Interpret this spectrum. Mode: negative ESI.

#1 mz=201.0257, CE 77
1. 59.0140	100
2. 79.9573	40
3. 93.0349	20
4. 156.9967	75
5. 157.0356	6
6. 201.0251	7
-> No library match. Formula: undetermined. The spectrum may be mixed. tR 680 s.

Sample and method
Species: Escherichia coli
Instrument: Thermo Orbitrap Exploris 240
Treatment: untreated growth control
Material: bacterial cell pellet
Time: 0 h
Strain: clinical isolate
Project: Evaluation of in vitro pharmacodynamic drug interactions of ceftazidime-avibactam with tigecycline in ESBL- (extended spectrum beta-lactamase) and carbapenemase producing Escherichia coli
